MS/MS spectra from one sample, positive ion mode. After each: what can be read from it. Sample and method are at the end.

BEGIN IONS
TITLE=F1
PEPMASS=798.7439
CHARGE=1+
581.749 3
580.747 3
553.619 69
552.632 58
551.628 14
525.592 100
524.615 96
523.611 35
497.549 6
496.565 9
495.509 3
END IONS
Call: Ion formula probably C49H98NO6+. What was isolated is the M+2 isotope of that ion. It comes off at 70.4 min.

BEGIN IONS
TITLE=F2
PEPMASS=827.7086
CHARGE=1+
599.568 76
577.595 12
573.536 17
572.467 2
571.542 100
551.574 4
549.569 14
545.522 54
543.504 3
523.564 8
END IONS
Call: The ion is C51H96NaO6+. This scan alone may not settle the call. It comes off at 70.4 min.

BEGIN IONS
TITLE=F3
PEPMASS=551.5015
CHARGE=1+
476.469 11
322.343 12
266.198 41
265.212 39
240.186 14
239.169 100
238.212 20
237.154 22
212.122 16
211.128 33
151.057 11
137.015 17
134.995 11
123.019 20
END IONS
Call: Ion formula probably C35H67O4+. This scan alone may not settle the call. Some main peaks are unassigned, so the spectrum may be mixed. It comes off at 70.4 min.

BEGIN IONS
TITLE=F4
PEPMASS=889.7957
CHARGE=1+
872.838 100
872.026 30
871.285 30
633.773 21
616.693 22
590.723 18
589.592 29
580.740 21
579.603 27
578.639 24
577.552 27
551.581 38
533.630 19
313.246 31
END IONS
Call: Ion formula probably C55H105N2O6+. This ion alone may not settle the call. It comes off at 70.4 min.

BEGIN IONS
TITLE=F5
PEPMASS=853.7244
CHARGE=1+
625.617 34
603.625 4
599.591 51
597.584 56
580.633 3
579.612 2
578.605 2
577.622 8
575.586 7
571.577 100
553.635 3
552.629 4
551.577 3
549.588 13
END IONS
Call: The ion is C53H98NaO6+. This scan alone may not settle the call. It comes off at 70.5 min.

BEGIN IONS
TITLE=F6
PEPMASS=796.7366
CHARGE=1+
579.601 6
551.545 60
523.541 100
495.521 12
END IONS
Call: Ion formula probably C49H98NO6+. This scan alone may not settle the call. It comes off at 70.5 min.

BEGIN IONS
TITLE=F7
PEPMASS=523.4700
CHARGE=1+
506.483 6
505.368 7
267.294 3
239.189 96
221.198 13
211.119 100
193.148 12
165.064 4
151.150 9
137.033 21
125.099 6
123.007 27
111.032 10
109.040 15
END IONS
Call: The ion is C33H63O4+. This scan alone may not settle the call. Some main peaks are unassigned, so the spectrum may be mixed. It comes off at 70.5 min.

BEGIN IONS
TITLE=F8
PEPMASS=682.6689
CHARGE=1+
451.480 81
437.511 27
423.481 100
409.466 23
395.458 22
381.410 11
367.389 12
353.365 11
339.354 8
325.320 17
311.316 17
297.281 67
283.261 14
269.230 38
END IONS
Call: Ion formula probably C43H88NO4+. It comes off at 70.5 min.

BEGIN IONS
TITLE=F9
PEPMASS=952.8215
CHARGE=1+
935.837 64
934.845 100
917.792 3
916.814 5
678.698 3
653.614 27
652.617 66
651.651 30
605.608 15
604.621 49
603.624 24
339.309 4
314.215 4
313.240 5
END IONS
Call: Ion formula probably C61H108NO6+. What was isolated is the M+2 isotope of that ion. It comes off at 70.5 min.

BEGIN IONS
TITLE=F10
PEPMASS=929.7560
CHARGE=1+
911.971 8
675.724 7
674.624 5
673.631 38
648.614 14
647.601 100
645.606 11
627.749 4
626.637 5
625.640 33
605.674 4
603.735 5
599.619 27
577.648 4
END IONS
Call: The ion is C59H102NaO6+. This scan alone may not settle the call. It comes off at 70.6 min.

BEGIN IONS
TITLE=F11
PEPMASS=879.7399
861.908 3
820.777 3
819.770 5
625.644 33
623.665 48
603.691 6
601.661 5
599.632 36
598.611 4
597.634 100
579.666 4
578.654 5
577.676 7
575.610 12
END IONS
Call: The ion is C55H100NaO6+. This scan alone may not settle the call. It comes off at 70.6 min.

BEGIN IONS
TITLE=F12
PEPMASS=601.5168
601.519 100 precursor
265.252 16 C18H33O+
263.237 22 C18H31O+
163.148 12 C12H19+
149.132 20 C11H17+
137.132 12 C10H17+
135.117 30 C10H15+
123.117 24 C9H15+
121.101 32 C9H13+
109.101 44 C8H13+
107.085 17 C8H11+
97.101 20 C7H13+
95.085 64 C7H11+
93.070 15 C7H9+
END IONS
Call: C39H69O4+; most likely C39H70O5 as [M+H-H2O]+. No structure assigned. Confidence 0.85. It comes off at 70.6 min.

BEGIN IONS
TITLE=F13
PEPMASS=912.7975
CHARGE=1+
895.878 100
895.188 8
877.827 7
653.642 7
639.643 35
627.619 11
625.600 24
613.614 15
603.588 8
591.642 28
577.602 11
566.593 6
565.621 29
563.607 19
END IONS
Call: Ion formula probably C58H106NO6+. It comes off at 70.7 min.

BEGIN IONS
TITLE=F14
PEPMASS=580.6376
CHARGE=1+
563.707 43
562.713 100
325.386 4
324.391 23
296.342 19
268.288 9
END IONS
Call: Reads as inorganic or metal-containing ion. Confidence 0.80. It comes off at 70.7 min.

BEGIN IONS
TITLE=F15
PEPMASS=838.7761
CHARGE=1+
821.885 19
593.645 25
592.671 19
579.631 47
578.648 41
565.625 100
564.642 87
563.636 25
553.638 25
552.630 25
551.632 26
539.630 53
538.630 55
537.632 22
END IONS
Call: Ion formula probably C52H102NO6+. What was isolated is the M+2 isotope of that ion. It comes off at 70.7 min.

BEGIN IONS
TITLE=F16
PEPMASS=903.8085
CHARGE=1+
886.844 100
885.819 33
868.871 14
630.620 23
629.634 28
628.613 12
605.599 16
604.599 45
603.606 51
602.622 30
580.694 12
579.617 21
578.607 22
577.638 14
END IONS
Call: Ion formula probably C56H107N2O6+. This ion alone may not settle the call. It comes off at 70.8 min.

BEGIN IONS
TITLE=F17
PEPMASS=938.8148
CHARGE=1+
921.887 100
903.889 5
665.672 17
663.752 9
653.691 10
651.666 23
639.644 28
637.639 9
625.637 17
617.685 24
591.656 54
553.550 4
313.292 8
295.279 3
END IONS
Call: Ion formula probably C60H108NO6+. It comes off at 70.8 min.

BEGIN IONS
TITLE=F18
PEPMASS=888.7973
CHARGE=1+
871.813 23
617.635 9
603.600 55
601.754 3
591.579 3
590.315 4
589.629 100 C41H81O+
575.627 11
END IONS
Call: Ion formula probably C56H106NO6+. It comes off at 70.8 min.

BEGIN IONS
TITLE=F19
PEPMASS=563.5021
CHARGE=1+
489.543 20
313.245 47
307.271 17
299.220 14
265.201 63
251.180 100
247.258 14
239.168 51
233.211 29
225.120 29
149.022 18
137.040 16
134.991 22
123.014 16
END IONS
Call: The ion is C36H67O4+. This scan alone may not settle the call. It comes off at 70.8 min.

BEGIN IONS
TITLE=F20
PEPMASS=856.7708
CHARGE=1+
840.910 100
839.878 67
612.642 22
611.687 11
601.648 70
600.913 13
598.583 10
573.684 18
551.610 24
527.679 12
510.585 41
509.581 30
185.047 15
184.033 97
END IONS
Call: Ion formula probably C55H102NO5+. This scan alone may not settle the call. It comes off at 70.9 min.

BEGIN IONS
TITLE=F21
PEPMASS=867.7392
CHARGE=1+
639.625 6
625.609 19
613.630 18 C43H81O+
612.644 7
611.612 81 C43H79O+
599.598 71 C38H79O4+
597.578 12
589.633 11
585.598 100 C41H77O+
583.613 6
577.648 10
571.604 12
563.617 13
536.638 10
END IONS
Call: C54H100NaO6+; most likely C54H100O6 as [M+Na]+. No structure assigned. This scan alone may not settle the call. Confidence 0.91. It comes off at 70.9 min.

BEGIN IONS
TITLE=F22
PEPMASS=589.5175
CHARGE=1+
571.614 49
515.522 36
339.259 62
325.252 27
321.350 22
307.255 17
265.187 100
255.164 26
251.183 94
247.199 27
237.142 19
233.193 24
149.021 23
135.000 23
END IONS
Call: The ion is C38H69O4+. This scan alone may not settle the call. Some main peaks are unassigned, so the spectrum may be mixed. It comes off at 70.9 min.

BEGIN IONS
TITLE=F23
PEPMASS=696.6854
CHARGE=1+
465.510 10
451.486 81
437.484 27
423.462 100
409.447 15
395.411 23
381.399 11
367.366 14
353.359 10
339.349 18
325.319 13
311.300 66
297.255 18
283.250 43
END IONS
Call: Ion formula probably C44H90NO4+. This scan alone may not settle the call. It comes off at 71.0 min.

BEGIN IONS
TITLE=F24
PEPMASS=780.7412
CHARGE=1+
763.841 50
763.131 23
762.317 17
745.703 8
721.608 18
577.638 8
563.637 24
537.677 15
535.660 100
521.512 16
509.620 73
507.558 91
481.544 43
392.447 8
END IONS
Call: Ion formula probably C49H98NO5+. This scan alone may not settle the call. It comes off at 71.0 min.

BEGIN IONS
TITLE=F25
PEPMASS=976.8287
959.882 35
941.959 3
677.659 13 C48H85O+
675.636 6
655.655 10
653.681 2
649.585 12
631.664 100
629.675 4
627.632 3
367.326 2
311.235 5
293.230 3
END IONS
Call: Ion formula probably C63H110NO6+. This scan alone may not settle the call. Confidence 0.90. It comes off at 71.0 min.

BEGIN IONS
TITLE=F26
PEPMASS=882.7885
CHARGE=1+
866.829 32
865.937 26
627.608 44 C43H79O2+
626.582 54
625.595 21
601.581 26 C40H75NO2+•
600.573 100 C40H74NO2+
599.557 54
579.590 10
578.592 10
551.547 23
536.562 11
535.537 8
315.240 14
END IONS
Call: Ion formula probably C57H104NO5+. Confidence 0.76. It comes off at 71.0 min.

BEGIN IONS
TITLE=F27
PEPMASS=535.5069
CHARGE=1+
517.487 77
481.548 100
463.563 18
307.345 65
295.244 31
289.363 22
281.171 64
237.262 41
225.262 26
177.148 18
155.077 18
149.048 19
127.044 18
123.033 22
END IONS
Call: No confident formula. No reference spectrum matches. It comes off at 71.0 min.

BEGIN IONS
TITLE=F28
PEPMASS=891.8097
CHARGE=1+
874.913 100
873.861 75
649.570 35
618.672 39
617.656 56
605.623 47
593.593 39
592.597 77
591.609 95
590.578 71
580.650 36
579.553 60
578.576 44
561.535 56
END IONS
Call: Ion formula probably C55H107N2O6+. This ion alone may not settle the call. It comes off at 71.1 min.

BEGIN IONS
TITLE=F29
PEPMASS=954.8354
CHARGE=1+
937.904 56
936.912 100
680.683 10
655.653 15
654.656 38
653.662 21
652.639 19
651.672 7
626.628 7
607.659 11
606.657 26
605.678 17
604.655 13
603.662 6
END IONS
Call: Ion formula probably C61H110NO6+. What was isolated is the M+2 isotope of that ion. It comes off at 71.1 min.

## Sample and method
Species: Homo sapiens
Instrument: LTQ Orbitrap Velos
Treatment: MERS-CoV delta35 mutant infection
Time: 7 hours
Material: Calu-3 2B4 cells
Method: lipidomics, positive mode
Dataset: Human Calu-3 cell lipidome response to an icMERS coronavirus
